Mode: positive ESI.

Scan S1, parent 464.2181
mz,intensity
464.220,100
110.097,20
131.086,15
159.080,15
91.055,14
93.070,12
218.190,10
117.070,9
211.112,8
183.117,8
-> Tentative composition C26H30N3O5+. This scan alone may not settle the call. Elutes at 451 s.
Peak formulas, by exact mass: 464.220 C26H30N3O5+ precursor; 218.190 C15H24N+; 211.112 C15H15O+; 183.117 C14H15+; 159.080 C11H11O+; 131.086 C10H11+; 117.070 C9H9+; 110.097 C7H12N+; 93.070 C7H9+; 91.055 C7H7+

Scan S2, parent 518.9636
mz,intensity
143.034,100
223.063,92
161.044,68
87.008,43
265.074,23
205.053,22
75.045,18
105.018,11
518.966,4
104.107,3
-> Small ions: 105.018 C3H5O4+, 87.008 C3H3O3+, 75.045 C3H7O2+. No confident formula. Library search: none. Elutes at 451 s.

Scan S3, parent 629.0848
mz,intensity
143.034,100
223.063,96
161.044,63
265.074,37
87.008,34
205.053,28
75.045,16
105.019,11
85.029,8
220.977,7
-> Small ions: 105.019 C3H5O4+, 87.008 C3H3O3+, 85.029 C4H5O2+, 75.045 C3H7O2+. No confident formula. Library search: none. Elutes at 467 s.

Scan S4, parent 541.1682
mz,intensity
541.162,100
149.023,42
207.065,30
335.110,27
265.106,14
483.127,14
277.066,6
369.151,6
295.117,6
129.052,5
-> Small ions: 149.023 C8H5O3+. Often a marker: 149.023 (phthalate); isomers are possible. No confident formula. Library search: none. Elutes at 476 s.

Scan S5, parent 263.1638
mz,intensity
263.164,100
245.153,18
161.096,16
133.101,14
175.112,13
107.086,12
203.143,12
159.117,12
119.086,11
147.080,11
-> Composition C16H23O3+; not identified further. Elutes at 508 s.
Peak formulas, by exact mass: 263.164 C16H23O3+ precursor; 203.143 C14H19O+ loss of C2H4O2; 175.112 C12H15O+ loss of C4H8O2; 161.096 C11H13O+; 159.117 C12H15+; 147.080 C10H11O+; 133.101 C10H13+; 119.086 C9H11+; 107.086 C8H11+

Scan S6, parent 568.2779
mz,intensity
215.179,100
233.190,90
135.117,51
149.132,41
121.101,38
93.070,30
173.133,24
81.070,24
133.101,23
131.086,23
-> A weak lead: SQMG 16:3, C25H42O11S, [M+NH4]+. Elutes at 541 s.
Peak formulas, by exact mass: 233.190 C16H25O+; 215.179 C16H23+; 173.133 C13H17+; 149.132 C11H17+; 135.117 C10H15+; 133.101 C10H13+; 131.086 C10H11+; 121.101 C9H13+; 93.070 C7H9+; 81.070 C6H9+

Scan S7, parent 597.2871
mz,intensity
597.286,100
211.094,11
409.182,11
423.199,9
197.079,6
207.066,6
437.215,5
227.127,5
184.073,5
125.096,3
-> Small ions: 125.096 C8H13O+. No confident formula. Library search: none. Elutes at 548 s.

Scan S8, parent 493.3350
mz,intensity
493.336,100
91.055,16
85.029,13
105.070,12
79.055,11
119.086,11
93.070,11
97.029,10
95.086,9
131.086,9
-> Small ions: 131.086 C10H11+, 119.086 C9H11+, 105.070 C8H9+, 97.029 C5H5O2+, 95.086 C7H11+, 93.070 C7H9+, 91.055 C7H7+, 85.029 C4H5O2+, 79.055 C6H7+. Often a marker: 91.055 (benzyl or tropylium); isomers are possible. No confident formula. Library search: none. Elutes at 582 s.

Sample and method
Source given for the study: environmental samples
MS platform: Q Exactive
Preparation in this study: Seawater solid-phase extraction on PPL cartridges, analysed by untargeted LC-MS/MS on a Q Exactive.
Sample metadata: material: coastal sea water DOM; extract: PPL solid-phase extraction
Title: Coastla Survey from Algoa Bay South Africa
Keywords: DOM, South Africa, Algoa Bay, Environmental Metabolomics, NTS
